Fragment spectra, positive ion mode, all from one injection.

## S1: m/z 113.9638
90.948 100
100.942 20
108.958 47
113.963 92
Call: Likely iron adduct ion: FeC2H4NO+. (p = 0.96). tR 761 s.

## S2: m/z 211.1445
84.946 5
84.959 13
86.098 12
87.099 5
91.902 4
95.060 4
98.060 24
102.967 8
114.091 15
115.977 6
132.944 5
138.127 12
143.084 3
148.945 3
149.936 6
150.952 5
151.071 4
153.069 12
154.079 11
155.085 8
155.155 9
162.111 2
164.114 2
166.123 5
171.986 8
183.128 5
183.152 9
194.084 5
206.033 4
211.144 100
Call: Tentatively Cyclo(proline-leucine), CC(C)CC1NC(=O)C2CCCN2C1=O or a related isomer (C11H18N2O2, [M+H]+). tR 749 s.

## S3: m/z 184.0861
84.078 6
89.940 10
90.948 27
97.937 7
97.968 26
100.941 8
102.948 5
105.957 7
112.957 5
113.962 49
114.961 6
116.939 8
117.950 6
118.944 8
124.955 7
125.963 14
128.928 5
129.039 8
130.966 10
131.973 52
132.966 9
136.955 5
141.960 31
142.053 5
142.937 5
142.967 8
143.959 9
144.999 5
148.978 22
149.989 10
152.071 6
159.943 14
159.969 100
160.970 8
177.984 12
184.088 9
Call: Reads as inorganic or metal-containing ion. (p = 0.80). tR 773 s.

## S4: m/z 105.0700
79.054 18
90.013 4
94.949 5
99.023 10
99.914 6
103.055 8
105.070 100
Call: Ion formula probably C8H9+. tR 751 s.

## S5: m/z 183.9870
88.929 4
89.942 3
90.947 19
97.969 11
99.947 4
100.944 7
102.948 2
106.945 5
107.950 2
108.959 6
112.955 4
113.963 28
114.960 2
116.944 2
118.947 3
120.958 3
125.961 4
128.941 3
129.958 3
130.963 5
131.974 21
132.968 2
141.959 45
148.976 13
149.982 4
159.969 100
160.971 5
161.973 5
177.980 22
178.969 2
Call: Reads as inorganic or metal-containing ion. (p = 0.80). tR 768 s.

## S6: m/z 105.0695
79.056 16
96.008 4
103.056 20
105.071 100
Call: Ion formula probably C8H9+. tR 776 s.

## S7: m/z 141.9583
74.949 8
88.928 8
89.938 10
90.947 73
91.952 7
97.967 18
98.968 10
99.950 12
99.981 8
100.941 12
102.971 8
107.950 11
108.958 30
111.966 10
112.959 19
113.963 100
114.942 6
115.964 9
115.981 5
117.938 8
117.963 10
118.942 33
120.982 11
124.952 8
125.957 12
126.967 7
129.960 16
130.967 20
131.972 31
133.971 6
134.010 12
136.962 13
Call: Reads as inorganic or metal-containing ion. (p = 0.80). tR 757 s.

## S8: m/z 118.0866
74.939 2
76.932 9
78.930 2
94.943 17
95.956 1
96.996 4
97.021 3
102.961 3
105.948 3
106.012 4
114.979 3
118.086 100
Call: Ion formula probably C5H12NO2+. This scan alone may not settle the call. tR 734 s.

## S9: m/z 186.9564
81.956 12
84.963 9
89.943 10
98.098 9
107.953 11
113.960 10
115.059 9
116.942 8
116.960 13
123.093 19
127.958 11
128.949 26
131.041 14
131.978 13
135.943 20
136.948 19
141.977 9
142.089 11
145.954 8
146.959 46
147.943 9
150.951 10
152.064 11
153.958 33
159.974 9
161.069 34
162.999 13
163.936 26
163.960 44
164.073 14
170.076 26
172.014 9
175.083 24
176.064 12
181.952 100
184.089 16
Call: Reads as inorganic or metal-containing ion. This scan alone may not settle the call. (p = 0.78). tR 772 s.

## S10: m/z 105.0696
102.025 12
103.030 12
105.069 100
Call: Ion formula C8H9+; adduct and structure open. This scan alone may not settle the call. tR 749 s.

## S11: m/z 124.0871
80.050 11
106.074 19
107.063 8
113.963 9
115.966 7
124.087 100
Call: Ion formula probably C6H10N3+. tR 733 s.

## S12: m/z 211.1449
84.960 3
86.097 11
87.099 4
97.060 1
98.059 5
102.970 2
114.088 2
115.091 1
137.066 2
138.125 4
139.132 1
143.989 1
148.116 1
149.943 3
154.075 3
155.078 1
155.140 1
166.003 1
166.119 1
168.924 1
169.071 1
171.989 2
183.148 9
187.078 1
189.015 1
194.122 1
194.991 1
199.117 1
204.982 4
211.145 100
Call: Tentatively Cyclo(proline-leucine), CC(C)CC1NC(=O)C2CCCN2C1=O or a related isomer (C11H18N2O2, [M+H]+). tR 781 s.

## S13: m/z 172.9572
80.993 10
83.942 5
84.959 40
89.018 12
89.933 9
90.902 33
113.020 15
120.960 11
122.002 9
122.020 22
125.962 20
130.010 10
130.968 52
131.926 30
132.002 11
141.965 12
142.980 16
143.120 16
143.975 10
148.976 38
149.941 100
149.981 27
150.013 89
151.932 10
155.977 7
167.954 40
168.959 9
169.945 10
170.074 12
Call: Reads as inorganic or metal-containing ion. (p = 0.80). tR 775 s.

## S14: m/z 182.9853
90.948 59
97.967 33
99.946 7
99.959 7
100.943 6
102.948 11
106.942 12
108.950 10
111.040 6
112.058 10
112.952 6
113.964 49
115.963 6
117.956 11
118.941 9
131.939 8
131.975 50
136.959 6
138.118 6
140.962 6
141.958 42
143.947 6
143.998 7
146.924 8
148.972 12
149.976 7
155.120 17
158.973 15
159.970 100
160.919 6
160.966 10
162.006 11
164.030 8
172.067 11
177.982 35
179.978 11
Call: Reads as inorganic or metal-containing ion. This scan alone may not settle the call. (p = 0.78). tR 752 s.

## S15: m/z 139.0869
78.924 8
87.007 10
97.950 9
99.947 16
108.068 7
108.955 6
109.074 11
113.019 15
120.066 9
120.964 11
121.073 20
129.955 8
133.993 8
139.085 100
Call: Ion formula probably C7H11N2O+. tR 769 s.

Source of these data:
Species named by the depositors: Escherichia coli
Acquired on: maXis 4G
Run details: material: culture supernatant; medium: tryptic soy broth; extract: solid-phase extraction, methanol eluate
Dataset: AMG Bloom Attack
Keywords: bacteria, cultures, bloom
Repository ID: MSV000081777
